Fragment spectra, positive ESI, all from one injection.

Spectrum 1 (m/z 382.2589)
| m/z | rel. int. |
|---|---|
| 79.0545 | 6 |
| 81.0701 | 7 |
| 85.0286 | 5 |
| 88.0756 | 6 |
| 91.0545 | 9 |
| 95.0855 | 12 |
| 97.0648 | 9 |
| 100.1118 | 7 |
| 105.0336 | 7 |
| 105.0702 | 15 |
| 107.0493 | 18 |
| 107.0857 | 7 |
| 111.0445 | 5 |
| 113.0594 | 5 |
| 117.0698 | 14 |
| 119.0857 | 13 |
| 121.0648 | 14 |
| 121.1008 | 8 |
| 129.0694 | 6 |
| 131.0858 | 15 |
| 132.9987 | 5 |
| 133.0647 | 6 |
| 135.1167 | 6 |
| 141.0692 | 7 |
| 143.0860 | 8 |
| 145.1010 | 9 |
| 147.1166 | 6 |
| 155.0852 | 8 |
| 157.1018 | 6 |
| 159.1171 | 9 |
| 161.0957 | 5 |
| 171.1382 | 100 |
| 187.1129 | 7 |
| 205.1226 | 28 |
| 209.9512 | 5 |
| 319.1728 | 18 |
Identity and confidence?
Best ion formula, uncertain: C21H36NO5+. Retention 4.5 min.
Peak formulas, by exact mass: 79.0545 = C6H7+ | 81.0701 = C6H9+ | 85.0286 = C4H5O2+ | 91.0545 = C7H7+ | 95.0855 = C7H11+ | 97.0648 = C6H9O+ | 105.0336 = C7H5O+ | 105.0702 = C8H9+ | 107.0493 = C7H7O+ | 107.0857 = C8H11+ | 111.0445 = C6H7O2+ | 113.0594 = C6H9O2+ | 117.0698 = C9H9+ | 119.0857 = C9H11+ | 121.0648 = C8H9O+ | 121.1008 = C9H13+ | 129.0694 = C10H9+ | 131.0858 = C10H11+ | 133.0647 = C9H9O+ | 135.1167 = C10H15+ | 141.0692 = C11H9+ | 143.0860 = C11H11+ | 145.1010 = C11H13+ | 147.1166 = C11H15+ | 155.0852 = C12H11+ | 157.1018 = C12H13+ | 159.1171 = C12H15+ | 161.0957 = C11H13O+ | 171.1382 = C10H19O2+ | 187.1129 = C13H15O+ (loss of C8H21NO4) | 205.1226 = C13H17O2+ (loss of C8H19NO3)

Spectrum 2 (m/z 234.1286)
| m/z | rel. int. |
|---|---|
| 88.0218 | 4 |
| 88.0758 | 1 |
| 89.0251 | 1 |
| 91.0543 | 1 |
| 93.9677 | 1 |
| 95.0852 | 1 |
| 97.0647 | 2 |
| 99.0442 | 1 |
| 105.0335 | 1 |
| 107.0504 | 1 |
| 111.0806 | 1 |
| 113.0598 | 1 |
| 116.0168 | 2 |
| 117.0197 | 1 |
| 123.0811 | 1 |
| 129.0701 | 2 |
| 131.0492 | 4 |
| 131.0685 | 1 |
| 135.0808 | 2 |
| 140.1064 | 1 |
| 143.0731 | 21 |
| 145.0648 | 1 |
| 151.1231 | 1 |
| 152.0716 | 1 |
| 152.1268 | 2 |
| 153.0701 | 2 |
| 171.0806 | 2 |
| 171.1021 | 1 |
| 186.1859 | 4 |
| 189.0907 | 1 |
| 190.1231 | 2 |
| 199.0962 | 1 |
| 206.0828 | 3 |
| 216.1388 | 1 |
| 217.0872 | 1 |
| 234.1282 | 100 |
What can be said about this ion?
Fragments with one fitting formula: 129.0701 C10H9+, 111.0806 C7H11O+, 88.0758 C4H10NO+. Candidate ion formulas, none certain: C17H16N+, score 0.18. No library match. Retention 3.0 min.

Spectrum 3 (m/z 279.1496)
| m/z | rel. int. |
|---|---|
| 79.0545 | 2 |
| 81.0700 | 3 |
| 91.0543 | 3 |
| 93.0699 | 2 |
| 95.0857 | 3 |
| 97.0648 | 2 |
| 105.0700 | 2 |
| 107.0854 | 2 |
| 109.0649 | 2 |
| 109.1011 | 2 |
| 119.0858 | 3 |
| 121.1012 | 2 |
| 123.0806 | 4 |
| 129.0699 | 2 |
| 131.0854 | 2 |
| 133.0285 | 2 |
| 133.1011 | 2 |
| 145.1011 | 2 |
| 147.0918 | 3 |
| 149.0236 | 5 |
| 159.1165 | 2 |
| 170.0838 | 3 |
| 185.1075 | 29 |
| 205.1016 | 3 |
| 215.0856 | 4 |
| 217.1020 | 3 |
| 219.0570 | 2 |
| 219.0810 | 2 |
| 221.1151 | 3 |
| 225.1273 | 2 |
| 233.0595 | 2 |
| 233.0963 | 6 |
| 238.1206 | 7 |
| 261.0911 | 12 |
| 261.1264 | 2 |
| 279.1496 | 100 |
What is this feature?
Fragments with one fitting formula: 159.1165 C12H15+, 147.0918 C9H11N2+, 145.1011 C11H13+, 133.1011 C10H13+, 131.0854 C10H11+, 129.0699 C10H9+, 121.1012 C9H13+, 119.0858 C9H11+, 109.1011 C8H13+, 107.0854 C8H11+, 105.0700 C8H9+, 95.0857 C7H11+, 93.0699 C7H9+, 91.0543 C7H7+, 81.0700 C6H9+, 79.0545 C6H7+. Formula: undetermined. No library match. Retention 4.3 min.

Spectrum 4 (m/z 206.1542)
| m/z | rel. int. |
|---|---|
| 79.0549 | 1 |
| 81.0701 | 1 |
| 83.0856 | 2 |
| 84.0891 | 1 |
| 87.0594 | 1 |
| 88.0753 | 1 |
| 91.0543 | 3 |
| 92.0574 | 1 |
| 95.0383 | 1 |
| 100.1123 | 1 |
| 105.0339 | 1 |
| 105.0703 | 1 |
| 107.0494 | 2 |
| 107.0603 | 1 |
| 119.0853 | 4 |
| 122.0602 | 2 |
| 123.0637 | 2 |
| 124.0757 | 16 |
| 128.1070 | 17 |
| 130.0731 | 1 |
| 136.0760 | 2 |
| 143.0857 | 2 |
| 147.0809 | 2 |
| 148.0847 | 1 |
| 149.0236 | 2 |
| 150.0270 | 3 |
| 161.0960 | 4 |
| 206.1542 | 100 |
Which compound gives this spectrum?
C13H20NO+; most likely C13H19NO as [M+H]+. No structure assigned. Retention 4.0 min.
Peak formulas, by exact mass: 79.0549 = C6H7+ (loss of C7H13NO) | 81.0701 = C6H9+ (loss of C7H11NO) | 83.0856 = C6H11+ (loss of C7H9NO) | 88.0753 = C4H10NO+ (loss of C9H10) | 91.0543 = C7H7+ (loss of C6H13NO) | 100.1123 = C6H14N+ (loss of C7H6O) | 105.0339 = C7H5O+ (loss of C6H15N) | 105.0703 = C8H9+ (loss of C5H11NO) | 107.0494 = C7H7O+ (loss of C6H13N) | 119.0853 = C9H11+ (loss of C4H9NO) | 122.0602 = C7H8NO+ (loss of C6H12) | 124.0757 = C7H10NO+ (loss of C6H10) | 128.1070 = C7H14NO+ (loss of C6H6) | 136.0760 = C8H10NO+ (loss of C5H10) | 143.0857 = C11H11+ (loss of C2H9NO) | 147.0809 = C10H11O+ (loss of C3H9N) | 161.0960 = C11H13O+ (loss of C2H7N) | 206.1542 = C13H20NO+ precursor

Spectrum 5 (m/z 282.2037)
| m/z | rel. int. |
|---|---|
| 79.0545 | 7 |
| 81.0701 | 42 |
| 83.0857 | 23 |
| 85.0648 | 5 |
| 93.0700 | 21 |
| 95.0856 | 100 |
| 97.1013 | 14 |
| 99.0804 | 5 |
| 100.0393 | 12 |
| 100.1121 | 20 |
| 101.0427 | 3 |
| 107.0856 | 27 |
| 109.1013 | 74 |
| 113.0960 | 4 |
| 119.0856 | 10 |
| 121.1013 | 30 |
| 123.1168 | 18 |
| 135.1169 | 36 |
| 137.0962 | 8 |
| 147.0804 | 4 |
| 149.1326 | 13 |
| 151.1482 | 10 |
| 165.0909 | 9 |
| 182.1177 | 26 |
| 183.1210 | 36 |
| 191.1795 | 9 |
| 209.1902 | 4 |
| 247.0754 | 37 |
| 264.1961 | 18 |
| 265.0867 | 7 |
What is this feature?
Fragments with one fitting formula: 100.1121 C6H14N+, 97.1013 C7H13+, 83.0857 C6H11+, 81.0701 C6H9+, 79.0545 C6H7+. Formula: undetermined. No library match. Retention 3.7 min.

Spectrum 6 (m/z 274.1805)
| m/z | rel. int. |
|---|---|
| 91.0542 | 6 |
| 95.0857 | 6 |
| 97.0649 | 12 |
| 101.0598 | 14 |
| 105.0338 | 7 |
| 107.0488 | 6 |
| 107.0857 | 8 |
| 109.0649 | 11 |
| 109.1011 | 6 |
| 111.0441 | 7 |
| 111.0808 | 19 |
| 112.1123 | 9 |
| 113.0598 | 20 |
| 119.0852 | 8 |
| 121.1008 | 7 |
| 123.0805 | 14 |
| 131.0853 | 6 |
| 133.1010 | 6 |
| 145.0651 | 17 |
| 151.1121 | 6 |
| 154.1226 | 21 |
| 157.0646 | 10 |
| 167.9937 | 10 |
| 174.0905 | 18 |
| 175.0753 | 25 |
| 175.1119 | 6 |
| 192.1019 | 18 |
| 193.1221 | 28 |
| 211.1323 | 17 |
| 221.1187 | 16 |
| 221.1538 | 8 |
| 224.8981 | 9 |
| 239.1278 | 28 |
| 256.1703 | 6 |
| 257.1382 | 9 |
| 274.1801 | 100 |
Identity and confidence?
C17H24NO2+; most likely C17H23NO2 as [M+H]+. No structure assigned. Retention 2.9 min.
Peak formulas, by exact mass: 91.0542 = C7H7+ (loss of C10H17NO2) | 95.0857 = C7H11+ (loss of C10H13NO2) | 97.0649 = C6H9O+ (loss of C11H15NO) | 101.0598 = C5H9O2+ (loss of C12H15N) | 105.0338 = C7H5O+ (loss of C10H19NO) | 107.0488 = C7H7O+ (loss of C10H17NO) | 107.0857 = C8H11+ (loss of C9H13NO2) | 109.0649 = C7H9O+ (loss of C10H15NO) | 109.1011 = C8H13+ (loss of C9H11NO2) | 111.0441 = C6H7O2+ (loss of C11H17N) | 111.0808 = C7H11O+ (loss of C10H13NO) | 112.1123 = C7H14N+ (loss of C10H10O2) | 113.0598 = C6H9O2+ (loss of C11H15N) | 119.0852 = C9H11+ (loss of C8H13NO2) | 121.1008 = C9H13+ (loss of C8H11NO2) | 131.0853 = C10H11+ (loss of C7H13NO2) | 133.1010 = C10H13+ (loss of C7H11NO2) | 145.0651 = C10H9O+ (loss of C7H15NO) | 151.1121 = C10H15O+ (loss of C7H9NO) | 154.1226 = C9H16NO+ (loss of C8H8O) | 157.0646 = C11H9O+ (loss of C6H15NO) | 175.0753 = C11H11O2+ (loss of C6H13N) | 175.1119 = C12H15O+ (loss of C5H9NO) | 192.1019 = C11H14NO2+ (loss of C6H10) | 193.1221 = C12H17O2+ (loss of C5H7N) | 221.1538 = C14H21O2+ (loss of C3H3N) | 256.1703 = C17H22NO+ (loss of H2O) | 274.1801 = C17H24NO2+ precursor

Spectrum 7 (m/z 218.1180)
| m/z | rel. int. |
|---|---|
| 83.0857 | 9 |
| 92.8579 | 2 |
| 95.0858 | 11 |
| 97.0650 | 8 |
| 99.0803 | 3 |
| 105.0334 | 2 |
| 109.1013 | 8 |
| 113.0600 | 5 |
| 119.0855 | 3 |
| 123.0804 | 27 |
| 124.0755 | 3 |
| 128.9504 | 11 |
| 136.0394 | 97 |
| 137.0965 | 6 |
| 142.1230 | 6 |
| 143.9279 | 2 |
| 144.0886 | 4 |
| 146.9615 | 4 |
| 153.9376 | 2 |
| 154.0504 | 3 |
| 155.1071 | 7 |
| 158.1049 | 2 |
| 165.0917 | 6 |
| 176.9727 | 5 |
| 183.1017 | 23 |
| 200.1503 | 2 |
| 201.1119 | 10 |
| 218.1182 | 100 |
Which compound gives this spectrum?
C13H16NO2+; most likely C13H15NO2 as [M+H]+. No structure assigned. Retention 3.9 min.
Peak formulas, by exact mass: 83.0857 = C6H11+ (loss of C7H5NO2) | 95.0858 = C7H11+ (loss of C6H5NO2) | 97.0650 = C6H9O+ (loss of C7H7NO) | 109.1013 = C8H13+ (loss of C5H3NO2) | 113.0600 = C6H9O2+ (loss of C7H7N) | 136.0394 = C7H6NO2+ (loss of C6H10) | 137.0965 = C9H13O+ (loss of C4H3NO) | 165.0917 = C10H13O2+ (loss of C3H3N) | 218.1182 = C13H16NO2+ precursor

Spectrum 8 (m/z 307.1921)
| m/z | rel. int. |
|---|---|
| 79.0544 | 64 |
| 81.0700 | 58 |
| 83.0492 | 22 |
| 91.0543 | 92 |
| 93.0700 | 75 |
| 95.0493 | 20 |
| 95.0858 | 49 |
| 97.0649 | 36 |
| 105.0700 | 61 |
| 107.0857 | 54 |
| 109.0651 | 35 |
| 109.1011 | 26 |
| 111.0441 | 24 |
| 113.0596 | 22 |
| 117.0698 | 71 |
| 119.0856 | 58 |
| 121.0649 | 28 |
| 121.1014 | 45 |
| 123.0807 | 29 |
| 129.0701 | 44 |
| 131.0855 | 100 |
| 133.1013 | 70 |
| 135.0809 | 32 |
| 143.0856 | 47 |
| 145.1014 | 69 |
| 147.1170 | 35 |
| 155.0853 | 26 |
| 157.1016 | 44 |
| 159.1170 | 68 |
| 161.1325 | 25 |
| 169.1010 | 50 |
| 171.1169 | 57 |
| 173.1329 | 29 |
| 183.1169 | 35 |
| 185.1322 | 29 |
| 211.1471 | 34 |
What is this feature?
Best ion formula, uncertain: C18H27O4+. Retention 4.5 min.
Peak formulas, by exact mass: 79.0544 = C6H7+ | 81.0700 = C6H9+ | 83.0492 = C5H7O+ | 91.0543 = C7H7+ | 93.0700 = C7H9+ | 95.0493 = C6H7O+ | 95.0858 = C7H11+ | 97.0649 = C6H9O+ | 105.0700 = C8H9+ | 107.0857 = C8H11+ | 109.0651 = C7H9O+ (loss of C11H18O3) | 109.1011 = C8H13+ (loss of C10H14O4) | 111.0441 = C6H7O2+ (loss of C12H20O2) | 113.0596 = C6H9O2+ (loss of C12H18O2) | 117.0698 = C9H9+ (loss of C9H18O4) | 119.0856 = C9H11+ (loss of C9H16O4) | 121.0649 = C8H9O+ (loss of C10H18O3) | 121.1014 = C9H13+ (loss of C9H14O4) | 129.0701 = C10H9+ (loss of C8H18O4) | 131.0855 = C10H11+ (loss of C8H16O4) | 133.1013 = C10H13+ (loss of C8H14O4) | 135.0809 = C9H11O+ (loss of C9H16O3) | 143.0856 = C11H11+ (loss of C7H16O4) | 145.1014 = C11H13+ (loss of C7H14O4) | 147.1170 = C11H15+ (loss of C7H12O4) | 155.0853 = C12H11+ (loss of C6H16O4) | 157.1016 = C12H13+ (loss of C6H14O4) | 159.1170 = C12H15+ (loss of C6H12O4) | 161.1325 = C12H17+ (loss of C6H10O4) | 171.1169 = C13H15+ (loss of C5H12O4) | 173.1329 = C13H17+ (loss of C5H10O4) | 185.1322 = C14H17+ (loss of C4H10O4) | 211.1471 = C16H19+ (loss of C2H8O4)

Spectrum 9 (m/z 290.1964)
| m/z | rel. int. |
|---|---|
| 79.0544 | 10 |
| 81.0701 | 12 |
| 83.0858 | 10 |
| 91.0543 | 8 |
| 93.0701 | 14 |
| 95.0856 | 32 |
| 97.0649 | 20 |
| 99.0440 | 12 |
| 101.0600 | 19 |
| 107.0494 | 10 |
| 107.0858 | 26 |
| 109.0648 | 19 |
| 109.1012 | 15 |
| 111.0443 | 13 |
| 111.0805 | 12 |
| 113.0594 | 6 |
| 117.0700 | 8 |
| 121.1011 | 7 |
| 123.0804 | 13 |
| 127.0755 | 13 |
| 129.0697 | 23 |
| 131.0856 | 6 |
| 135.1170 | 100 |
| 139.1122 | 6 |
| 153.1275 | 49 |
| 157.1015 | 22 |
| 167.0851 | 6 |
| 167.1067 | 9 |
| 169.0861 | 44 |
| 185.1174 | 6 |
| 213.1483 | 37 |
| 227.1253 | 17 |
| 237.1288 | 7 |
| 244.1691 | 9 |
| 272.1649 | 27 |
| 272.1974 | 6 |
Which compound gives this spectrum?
Best ion formula, uncertain: C14H28NO5+. Retention 3.9 min.
Peak formulas, by exact mass: 79.0544 = C6H7+ | 81.0701 = C6H9+ | 83.0858 = C6H11+ | 91.0543 = C7H7+ (loss of C7H21NO5) | 93.0701 = C7H9+ (loss of C7H19NO5) | 95.0856 = C7H11+ (loss of C7H17NO5) | 97.0649 = C6H9O+ (loss of C8H19NO4) | 99.0440 = C5H7O2+ (loss of C9H21NO3) | 101.0600 = C5H9O2+ (loss of C9H19NO3) | 107.0494 = C7H7O+ (loss of C7H21NO4) | 107.0858 = C8H11+ (loss of C6H17NO5) | 109.0648 = C7H9O+ (loss of C7H19NO4) | 109.1012 = C8H13+ (loss of C6H15NO5) | 111.0443 = C6H7O2+ (loss of C8H21NO3) | 111.0805 = C7H11O+ (loss of C7H17NO4) | 113.0594 = C6H9O2+ (loss of C8H19NO3) | 117.0700 = C9H9+ (loss of C5H19NO5) | 121.1011 = C9H13+ (loss of C5H15NO5) | 127.0755 = C7H11O2+ (loss of C7H17NO3) | 129.0697 = C10H9+ (loss of C4H19NO5) | 131.0856 = C10H11+ (loss of C4H17NO5) | 135.1170 = C10H15+ (loss of C4H13NO5) | 139.1122 = C9H15O+ (loss of C5H13NO4) | 153.1275 = C10H17O+ (loss of C4H11NO4) | 157.1015 = C12H13+ (loss of C2H15NO5) | 185.1174 = C10H17O3+ (loss of C4H11NO2) | 213.1483 = C12H21O3+ (loss of C2H7NO2)

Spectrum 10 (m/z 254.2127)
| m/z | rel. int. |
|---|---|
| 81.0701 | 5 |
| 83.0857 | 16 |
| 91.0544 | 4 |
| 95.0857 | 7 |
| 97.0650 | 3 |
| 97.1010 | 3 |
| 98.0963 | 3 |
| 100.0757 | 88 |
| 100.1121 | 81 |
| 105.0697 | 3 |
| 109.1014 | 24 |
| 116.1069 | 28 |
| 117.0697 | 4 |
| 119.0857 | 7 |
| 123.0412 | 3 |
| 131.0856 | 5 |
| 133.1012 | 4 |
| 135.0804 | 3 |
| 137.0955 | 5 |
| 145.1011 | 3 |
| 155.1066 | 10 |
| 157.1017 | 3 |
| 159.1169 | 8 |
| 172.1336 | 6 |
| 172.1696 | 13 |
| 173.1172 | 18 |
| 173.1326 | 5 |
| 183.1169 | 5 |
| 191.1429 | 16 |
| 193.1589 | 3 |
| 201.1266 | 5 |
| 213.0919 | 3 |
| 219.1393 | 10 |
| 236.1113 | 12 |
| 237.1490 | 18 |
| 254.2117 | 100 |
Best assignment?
Best ion formula, uncertain: C15H28NO2+. A better scan would help confirm this. Retention 4.2 min.
Peak formulas, by exact mass: 81.0701 = C6H9+ (loss of C9H19NO2) | 83.0857 = C6H11+ (loss of C9H17NO2) | 91.0544 = C7H7+ (loss of C8H21NO2) | 95.0857 = C7H11+ (loss of C8H17NO2) | 100.0757 = C5H10NO+ (loss of C10H18O) | 100.1121 = C6H14N+ (loss of C9H14O2) | 109.1014 = C8H13+ (loss of C7H15NO2) | 116.1069 = C6H14NO+ (loss of C9H14O) | 117.0697 = C9H9+ (loss of C6H19NO2) | 119.0857 = C9H11+ (loss of C6H17NO2) | 131.0856 = C10H11+ (loss of C5H17NO2) | 133.1012 = C10H13+ (loss of C5H15NO2) | 137.0955 = C9H13O+ (loss of C6H15NO) | 155.1066 = C9H15O2+ (loss of C6H13N) | 159.1169 = C12H15+ (loss of C3H13NO2) | 172.1336 = C9H18NO2+ (loss of C6H10) | 172.1696 = C10H22NO+ (loss of C5H6O) | 173.1326 = C13H17+ (loss of C2H11NO2) | 191.1429 = C13H19O+ (loss of C2H9NO) | 254.2117 = C15H28NO2+ precursor

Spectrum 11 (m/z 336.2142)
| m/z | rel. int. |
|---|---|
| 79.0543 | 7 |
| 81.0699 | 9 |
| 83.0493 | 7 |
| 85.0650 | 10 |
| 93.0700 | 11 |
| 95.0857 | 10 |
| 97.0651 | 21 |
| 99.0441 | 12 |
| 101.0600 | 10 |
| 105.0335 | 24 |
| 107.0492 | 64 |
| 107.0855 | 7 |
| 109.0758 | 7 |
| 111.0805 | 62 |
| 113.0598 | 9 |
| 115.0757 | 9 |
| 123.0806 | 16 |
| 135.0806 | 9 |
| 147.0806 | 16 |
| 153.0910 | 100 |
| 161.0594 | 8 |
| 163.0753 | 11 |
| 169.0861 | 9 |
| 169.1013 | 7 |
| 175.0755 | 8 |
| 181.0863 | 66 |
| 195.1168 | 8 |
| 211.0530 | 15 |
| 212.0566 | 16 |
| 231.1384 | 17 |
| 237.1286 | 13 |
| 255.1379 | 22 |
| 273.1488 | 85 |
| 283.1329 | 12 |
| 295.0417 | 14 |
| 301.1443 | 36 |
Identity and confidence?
Best ion formula, uncertain: C19H30NO4+. Retention 3.4 min.
Peak formulas, by exact mass: 79.0543 = C6H7+ | 81.0699 = C6H9+ | 83.0493 = C5H7O+ | 85.0650 = C5H9O+ | 93.0700 = C7H9+ | 95.0857 = C7H11+ | 97.0651 = C6H9O+ | 99.0441 = C5H7O2+ | 101.0600 = C5H9O2+ | 105.0335 = C7H5O+ | 107.0492 = C7H7O+ | 107.0855 = C8H11+ | 111.0805 = C7H11O+ | 113.0598 = C6H9O2+ | 115.0757 = C6H11O2+ | 135.0806 = C9H11O+ | 147.0806 = C10H11O+ (loss of C9H19NO3) | 153.0910 = C9H13O2+ (loss of C10H17NO2) | 161.0594 = C10H9O2+ (loss of C9H21NO2) | 163.0753 = C10H11O2+ (loss of C9H19NO2) | 169.0861 = C9H13O3+ (loss of C10H17NO) | 169.1013 = C13H13+ (loss of C6H17NO4) | 175.0755 = C11H11O2+ (loss of C8H19NO2) | 181.0863 = C10H13O3+ (loss of C9H17NO) | 231.1384 = C15H19O2+ (loss of C4H11NO2) | 237.1286 = C17H17O+ (loss of C2H13NO3) | 255.1379 = C17H19O2+ (loss of C2H11NO2) | 273.1488 = C17H21O3+ (loss of C2H9NO)

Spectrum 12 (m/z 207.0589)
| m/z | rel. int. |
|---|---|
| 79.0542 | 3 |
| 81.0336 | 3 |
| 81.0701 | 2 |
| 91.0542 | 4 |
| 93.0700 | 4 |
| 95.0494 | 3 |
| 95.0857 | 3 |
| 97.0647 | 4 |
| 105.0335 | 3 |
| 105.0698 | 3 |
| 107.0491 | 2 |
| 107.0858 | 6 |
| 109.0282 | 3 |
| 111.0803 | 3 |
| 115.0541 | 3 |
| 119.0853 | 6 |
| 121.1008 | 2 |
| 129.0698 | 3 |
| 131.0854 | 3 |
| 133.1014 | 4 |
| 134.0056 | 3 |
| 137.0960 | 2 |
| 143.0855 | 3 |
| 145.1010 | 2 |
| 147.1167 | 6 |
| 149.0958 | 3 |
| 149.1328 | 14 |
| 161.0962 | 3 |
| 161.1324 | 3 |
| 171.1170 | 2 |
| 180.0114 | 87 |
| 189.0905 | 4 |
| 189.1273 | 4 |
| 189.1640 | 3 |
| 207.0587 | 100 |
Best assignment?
Fragments with one fitting formula: 119.0853 C9H11+, 107.0858 C8H11+. Formula: undetermined. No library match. Retention 3.6 min.

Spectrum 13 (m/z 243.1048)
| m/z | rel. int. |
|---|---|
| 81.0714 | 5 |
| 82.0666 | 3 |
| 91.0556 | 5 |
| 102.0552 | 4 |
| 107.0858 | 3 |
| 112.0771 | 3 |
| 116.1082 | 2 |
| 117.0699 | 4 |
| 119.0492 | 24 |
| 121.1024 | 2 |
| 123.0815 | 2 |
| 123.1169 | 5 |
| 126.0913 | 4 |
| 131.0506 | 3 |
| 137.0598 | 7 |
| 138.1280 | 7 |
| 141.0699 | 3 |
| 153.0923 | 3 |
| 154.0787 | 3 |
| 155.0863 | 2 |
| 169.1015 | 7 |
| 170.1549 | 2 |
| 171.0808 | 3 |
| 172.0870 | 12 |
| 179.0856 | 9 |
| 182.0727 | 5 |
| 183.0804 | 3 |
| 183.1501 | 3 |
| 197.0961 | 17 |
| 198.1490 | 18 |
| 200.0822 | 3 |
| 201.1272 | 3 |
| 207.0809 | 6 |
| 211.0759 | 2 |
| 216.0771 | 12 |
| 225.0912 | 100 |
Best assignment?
Fragments with one fitting formula: 123.1169 C9H15+. Formula: undetermined. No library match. Retention 2.9 min.

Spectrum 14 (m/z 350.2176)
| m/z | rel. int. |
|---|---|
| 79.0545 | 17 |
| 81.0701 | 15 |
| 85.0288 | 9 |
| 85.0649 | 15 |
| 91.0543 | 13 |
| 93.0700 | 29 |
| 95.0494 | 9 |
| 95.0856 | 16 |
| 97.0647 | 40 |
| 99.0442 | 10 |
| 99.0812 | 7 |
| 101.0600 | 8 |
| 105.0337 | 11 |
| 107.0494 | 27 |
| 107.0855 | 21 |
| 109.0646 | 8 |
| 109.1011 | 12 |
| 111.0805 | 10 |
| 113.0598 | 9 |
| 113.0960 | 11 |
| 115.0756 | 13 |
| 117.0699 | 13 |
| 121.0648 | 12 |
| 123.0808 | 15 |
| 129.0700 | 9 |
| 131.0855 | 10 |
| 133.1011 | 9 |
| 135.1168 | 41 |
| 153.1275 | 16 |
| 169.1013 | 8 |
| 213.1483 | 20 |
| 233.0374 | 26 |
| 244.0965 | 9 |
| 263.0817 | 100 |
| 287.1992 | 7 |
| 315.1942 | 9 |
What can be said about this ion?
Best ion formula, uncertain: C16H32NO7+. This spectrum alone may not be enough to confirm it. Retention 4.1 min.
Peak formulas, by exact mass: 79.0545 = C6H7+ | 81.0701 = C6H9+ | 85.0288 = C4H5O2+ | 85.0649 = C5H9O+ | 91.0543 = C7H7+ | 93.0700 = C7H9+ | 95.0494 = C6H7O+ | 95.0856 = C7H11+ | 97.0647 = C6H9O+ | 99.0442 = C5H7O2+ | 99.0812 = C6H11O+ | 101.0600 = C5H9O2+ | 105.0337 = C7H5O+ | 107.0494 = C7H7O+ | 107.0855 = C8H11+ | 109.0646 = C7H9O+ | 109.1011 = C8H13+ | 111.0805 = C7H11O+ | 113.0598 = C6H9O2+ | 113.0960 = C7H13O+ | 115.0756 = C6H11O2+ | 117.0699 = C9H9+ | 121.0648 = C8H9O+ | 129.0700 = C10H9+ | 131.0855 = C10H11+ | 133.1011 = C10H13+ | 135.1168 = C10H15+ | 153.1275 = C10H17O+ (loss of C6H15NO6) | 169.1013 = C13H13+ (loss of C3H19NO7) | 213.1483 = C12H21O3+ (loss of C4H11NO4)

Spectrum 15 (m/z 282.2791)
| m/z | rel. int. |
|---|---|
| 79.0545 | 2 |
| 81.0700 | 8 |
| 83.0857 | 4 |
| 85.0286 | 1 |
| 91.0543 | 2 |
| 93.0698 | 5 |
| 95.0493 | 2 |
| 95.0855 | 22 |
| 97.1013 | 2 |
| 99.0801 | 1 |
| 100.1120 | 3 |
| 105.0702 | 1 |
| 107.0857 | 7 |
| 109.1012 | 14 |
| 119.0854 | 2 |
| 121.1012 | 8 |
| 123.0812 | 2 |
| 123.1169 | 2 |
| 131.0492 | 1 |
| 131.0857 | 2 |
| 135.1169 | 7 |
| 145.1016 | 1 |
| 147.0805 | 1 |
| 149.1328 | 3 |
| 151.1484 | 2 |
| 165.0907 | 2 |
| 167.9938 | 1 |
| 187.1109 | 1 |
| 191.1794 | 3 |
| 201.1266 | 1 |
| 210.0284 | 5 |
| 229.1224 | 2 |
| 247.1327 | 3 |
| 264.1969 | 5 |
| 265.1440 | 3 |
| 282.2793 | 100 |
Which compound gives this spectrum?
C18H36NO+; most likely C18H35NO as [M+H]+. No structure assigned. Retention 3.5 min.
Peak formulas, by exact mass: 79.0545 = C6H7+ | 81.0700 = C6H9+ | 83.0857 = C6H11+ (loss of C12H25NO) | 91.0543 = C7H7+ (loss of C11H29NO) | 93.0698 = C7H9+ (loss of C11H27NO) | 95.0493 = C6H7O+ (loss of C12H29N) | 95.0855 = C7H11+ (loss of C11H25NO) | 97.1013 = C7H13+ (loss of C11H23NO) | 99.0801 = C6H11O+ (loss of C12H25N) | 100.1120 = C6H14N+ (loss of C12H22O) | 105.0702 = C8H9+ (loss of C10H27NO) | 107.0857 = C8H11+ (loss of C10H25NO) | 109.1012 = C8H13+ (loss of C10H23NO) | 119.0854 = C9H11+ (loss of C9H25NO) | 121.1012 = C9H13+ (loss of C9H23NO) | 123.1169 = C9H15+ (loss of C9H21NO) | 135.1169 = C10H15+ (loss of C8H21NO) | 149.1328 = C11H17+ (loss of C7H19NO) | 151.1484 = C11H19+ (loss of C7H17NO) | 282.2793 = C18H36NO+ precursor

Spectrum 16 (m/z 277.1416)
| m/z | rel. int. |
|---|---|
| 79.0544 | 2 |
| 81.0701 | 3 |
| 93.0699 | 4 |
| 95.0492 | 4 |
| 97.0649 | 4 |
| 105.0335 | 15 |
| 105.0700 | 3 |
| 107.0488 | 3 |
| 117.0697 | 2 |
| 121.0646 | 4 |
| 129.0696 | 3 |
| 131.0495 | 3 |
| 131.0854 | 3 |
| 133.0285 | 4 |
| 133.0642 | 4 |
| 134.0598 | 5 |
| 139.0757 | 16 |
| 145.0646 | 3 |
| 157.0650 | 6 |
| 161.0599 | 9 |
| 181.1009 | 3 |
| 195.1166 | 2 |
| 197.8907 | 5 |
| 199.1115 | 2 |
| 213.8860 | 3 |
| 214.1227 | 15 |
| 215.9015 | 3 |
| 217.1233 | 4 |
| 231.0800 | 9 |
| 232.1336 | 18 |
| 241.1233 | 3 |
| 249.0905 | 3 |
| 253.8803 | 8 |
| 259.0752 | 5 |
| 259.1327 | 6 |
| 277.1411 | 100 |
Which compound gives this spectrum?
Possibly a dimer of the ion at 139.0757. Fragments with one fitting formula: 131.0854 C10H11+, 129.0696 C10H9+, 117.0697 C9H9+, 105.0700 C8H9+, 97.0649 C6H9O+, 93.0699 C7H9+, 81.0701 C6H9+, 79.0544 C6H7+. Formula: undetermined. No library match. Retention 3.0 min.

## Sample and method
Source: Marinobacter
Mass spectrometer: Q Exactive
Preparation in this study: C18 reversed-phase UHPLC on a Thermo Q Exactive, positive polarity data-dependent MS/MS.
Treatment: iron 3 mM
Study: Bacterial inhibitory zone exp 20190118
Accession: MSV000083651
